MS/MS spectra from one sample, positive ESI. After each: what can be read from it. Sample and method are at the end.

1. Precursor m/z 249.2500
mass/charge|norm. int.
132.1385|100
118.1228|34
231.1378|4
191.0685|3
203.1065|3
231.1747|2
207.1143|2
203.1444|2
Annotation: Formula: undetermined. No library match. Retention time: 32.5 min.

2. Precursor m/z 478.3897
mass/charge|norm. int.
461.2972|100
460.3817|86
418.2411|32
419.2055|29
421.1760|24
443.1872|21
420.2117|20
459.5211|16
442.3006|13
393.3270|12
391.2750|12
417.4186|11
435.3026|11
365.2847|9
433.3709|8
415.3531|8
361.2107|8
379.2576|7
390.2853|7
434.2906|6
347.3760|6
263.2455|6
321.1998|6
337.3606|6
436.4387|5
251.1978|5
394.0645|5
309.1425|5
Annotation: Tentative composition C29H52NO4+. A better scan would help confirm this. Retention time: 32.6 min.

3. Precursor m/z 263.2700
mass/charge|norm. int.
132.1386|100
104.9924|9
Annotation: Tentative composition C14H35N2O2+. Retention time: 32.6 min.
Peaks:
- 132.1386 C7H18NO+ (loss of C7H17NO)

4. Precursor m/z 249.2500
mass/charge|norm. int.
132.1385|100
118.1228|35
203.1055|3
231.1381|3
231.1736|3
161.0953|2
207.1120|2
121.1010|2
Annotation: Formula: undetermined. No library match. Retention time: 32.7 min.

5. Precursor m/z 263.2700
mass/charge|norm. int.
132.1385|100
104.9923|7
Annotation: Tentative composition C14H35N2O2+. Retention time: 32.8 min.
Peaks:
- 132.1385 C7H18NO+ (loss of C7H17NO)

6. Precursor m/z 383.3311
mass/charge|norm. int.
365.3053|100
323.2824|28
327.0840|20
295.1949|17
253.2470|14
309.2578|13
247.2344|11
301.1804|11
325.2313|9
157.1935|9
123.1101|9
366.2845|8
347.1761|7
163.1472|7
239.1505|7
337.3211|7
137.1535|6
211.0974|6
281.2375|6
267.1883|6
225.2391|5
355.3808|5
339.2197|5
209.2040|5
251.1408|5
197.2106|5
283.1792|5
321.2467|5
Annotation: Tentative composition C27H43O+. A better scan would help confirm this. Retention time: 32.8 min.

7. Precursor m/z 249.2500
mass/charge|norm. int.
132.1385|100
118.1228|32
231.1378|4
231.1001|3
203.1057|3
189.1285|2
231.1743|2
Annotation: Formula: undetermined. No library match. Retention time: 32.8 min.

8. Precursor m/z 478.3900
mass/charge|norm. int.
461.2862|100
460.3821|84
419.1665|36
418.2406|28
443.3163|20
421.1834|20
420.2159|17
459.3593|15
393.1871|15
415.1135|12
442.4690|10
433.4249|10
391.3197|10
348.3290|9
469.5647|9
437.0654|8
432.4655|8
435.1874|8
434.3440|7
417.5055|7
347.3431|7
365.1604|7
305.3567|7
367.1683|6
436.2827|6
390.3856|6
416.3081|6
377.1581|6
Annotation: Tentative composition C29H52NO4+. A better scan would help confirm this. Retention time: 32.9 min.

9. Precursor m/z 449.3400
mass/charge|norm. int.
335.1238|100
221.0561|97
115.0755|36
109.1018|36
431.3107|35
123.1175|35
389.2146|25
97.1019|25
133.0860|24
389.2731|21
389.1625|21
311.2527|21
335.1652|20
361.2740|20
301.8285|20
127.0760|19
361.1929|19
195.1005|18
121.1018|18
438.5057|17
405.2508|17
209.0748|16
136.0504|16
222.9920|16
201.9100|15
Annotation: Low-mass fragments fit 127.0760 C7H11O2+, 123.1175 C9H15+, 121.1018 C9H13+, 109.1018 C8H13+, 97.1019 C7H13+. Formula: undetermined. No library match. Retention time: 32.9 min.

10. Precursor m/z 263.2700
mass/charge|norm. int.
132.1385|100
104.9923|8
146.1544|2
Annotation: Tentative composition C14H35N2O2+. Retention time: 32.9 min.
Peaks:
- 132.1385 C7H18NO+ (loss of C7H17NO)

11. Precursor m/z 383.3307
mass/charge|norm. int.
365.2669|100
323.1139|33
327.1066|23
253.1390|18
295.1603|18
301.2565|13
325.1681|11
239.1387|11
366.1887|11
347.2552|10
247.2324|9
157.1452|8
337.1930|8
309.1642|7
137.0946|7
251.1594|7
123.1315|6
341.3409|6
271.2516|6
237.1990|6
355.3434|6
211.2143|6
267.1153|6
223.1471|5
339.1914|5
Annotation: Tentative composition C27H43O+. A better scan would help confirm this. Retention time: 32.9 min.

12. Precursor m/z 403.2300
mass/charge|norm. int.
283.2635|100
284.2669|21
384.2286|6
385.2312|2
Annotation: Tentative composition C20H35O8+. A better scan would help confirm this. Retention time: 33.0 min.

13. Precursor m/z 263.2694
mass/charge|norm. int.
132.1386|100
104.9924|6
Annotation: Tentative composition C14H35N2O2+. Retention time: 33.1 min.
Peaks:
- 132.1386 C7H18NO+ (loss of C7H17NO)

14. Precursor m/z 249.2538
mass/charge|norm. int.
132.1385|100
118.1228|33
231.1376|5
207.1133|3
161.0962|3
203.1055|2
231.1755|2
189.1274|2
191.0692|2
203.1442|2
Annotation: Low-mass fragments fit 132.1385 C7H18NO+, 118.1228 C6H16NO+. Formula: undetermined. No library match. Retention time: 33.1 min.

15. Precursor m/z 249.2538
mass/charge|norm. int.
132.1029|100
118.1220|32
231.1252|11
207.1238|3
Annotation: Low-mass fragments fit 118.1220 C6H16NO+. Formula: undetermined. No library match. Retention time: 33.1 min.

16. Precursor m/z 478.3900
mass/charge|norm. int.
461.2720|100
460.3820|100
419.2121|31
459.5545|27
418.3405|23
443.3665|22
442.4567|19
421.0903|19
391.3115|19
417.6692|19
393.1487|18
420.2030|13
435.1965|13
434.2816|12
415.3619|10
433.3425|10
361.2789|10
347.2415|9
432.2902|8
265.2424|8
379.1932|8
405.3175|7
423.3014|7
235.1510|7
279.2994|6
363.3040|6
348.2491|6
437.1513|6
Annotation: Tentative composition C29H52NO4+. A better scan would help confirm this. Retention time: 33.2 min.

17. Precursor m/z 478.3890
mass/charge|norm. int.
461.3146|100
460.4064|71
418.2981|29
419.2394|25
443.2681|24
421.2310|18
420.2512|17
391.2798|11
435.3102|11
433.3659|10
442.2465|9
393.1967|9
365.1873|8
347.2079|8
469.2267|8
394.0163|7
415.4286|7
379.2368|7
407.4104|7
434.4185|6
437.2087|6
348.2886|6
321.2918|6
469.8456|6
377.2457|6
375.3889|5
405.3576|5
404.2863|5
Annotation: Tentative composition C29H52NO4+. A better scan would help confirm this. Retention time: 33.3 min.

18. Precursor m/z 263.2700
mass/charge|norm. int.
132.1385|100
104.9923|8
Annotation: Tentative composition C14H35N2O2+. Retention time: 33.4 min.
Peaks:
- 132.1385 C7H18NO+ (loss of C7H17NO)

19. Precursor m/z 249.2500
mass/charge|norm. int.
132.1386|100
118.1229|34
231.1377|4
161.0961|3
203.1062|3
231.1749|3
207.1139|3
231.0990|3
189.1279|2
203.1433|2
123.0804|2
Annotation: Formula: undetermined. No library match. Retention time: 33.4 min.

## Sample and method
Mass spectrometer: LTQ Velos ETD
Run type: pooled QC
Method: LC-MS/MS lipidomics, positive mode
Data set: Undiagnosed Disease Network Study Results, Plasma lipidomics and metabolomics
